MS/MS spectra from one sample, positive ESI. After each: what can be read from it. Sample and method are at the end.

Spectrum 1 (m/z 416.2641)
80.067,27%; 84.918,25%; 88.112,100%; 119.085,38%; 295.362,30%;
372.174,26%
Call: Low-mass fragments fit 119.085 C9H11+, 88.112 C5H14N+. The spectrum may be mixed. RT = 963 s Energy setting: 30.

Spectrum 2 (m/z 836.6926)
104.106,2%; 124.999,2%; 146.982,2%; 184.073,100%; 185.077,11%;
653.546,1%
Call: Composition C46H96N2O8P+; not identified further. What was isolated is the M+1 isotope of that ion. RT = 964 s Energy setting: 30.

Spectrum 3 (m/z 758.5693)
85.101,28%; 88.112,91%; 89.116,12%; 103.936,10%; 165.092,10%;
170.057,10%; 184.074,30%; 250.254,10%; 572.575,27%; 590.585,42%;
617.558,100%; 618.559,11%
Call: Tentative composition C42H81NO8P+. Class: Glycerophospholipids. The spectrum may be mixed. RT = 966 s Energy setting: 30.
Peak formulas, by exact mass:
590.585 C39H76NO2+
572.575 C39H74NO+
184.074 C5H15NO4P+
170.057 C4H13NO4P+
88.112 C5H14N+
85.101 C6H13+

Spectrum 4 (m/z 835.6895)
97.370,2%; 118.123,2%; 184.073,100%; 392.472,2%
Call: Tentative composition C46H96N2O8P+. Class: Glycerophospholipids. RT = 970 s Energy setting: 30.
Peak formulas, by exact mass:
184.073 C5H15NO4P+

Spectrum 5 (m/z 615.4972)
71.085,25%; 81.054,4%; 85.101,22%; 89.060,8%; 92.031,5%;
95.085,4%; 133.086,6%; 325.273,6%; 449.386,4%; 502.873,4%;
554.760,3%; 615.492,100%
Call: Low-mass fragments fit 95.085 C7H11+, 89.060 C4H9O2+, 85.101 C6H13+, 71.085 C5H11+. Possible markers: 89.060 (polyethylene glycol unit). RT = 973 s Energy setting: 30.

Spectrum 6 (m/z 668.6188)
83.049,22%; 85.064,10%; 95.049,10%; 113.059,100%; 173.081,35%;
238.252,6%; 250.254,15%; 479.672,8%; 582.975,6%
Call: Tentative composition C41H82NO5+. RT = 976 s Energy setting: 30.
Peak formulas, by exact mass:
238.252 C16H32N+
173.081 C8H13O4+
113.059 C6H9O2+
95.049 C6H7O+
85.064 C5H9O+
83.049 C5H7O+

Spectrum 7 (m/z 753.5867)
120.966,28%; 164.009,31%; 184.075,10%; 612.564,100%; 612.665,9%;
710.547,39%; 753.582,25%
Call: Composition C41H83N2NaO6P+; not identified further. This ion alone may not settle the call. RT = 977 s Energy setting: 30.

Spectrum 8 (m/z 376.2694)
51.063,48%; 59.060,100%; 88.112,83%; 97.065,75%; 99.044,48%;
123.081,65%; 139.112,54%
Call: Tentative composition C19H38NO6+. A better scan would help confirm this. The spectrum may be mixed. RT = 977 s Energy setting: 30.
Peak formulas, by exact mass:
123.081 C8H11O+
99.044 C5H7O2+
97.065 C6H9O+
88.112 C5H14N+

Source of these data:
Organism: Caenorhabditis elegans
Instrument: Thermo Orbitrap ID-X Tribrid
Genotype: wild type
Medium: NGM plates with OP50, 51 mM NaCl
Time: day 1 adult
Method: positive mode lipidomics, C18
Material: whole worms (day 1 adults)
Sample: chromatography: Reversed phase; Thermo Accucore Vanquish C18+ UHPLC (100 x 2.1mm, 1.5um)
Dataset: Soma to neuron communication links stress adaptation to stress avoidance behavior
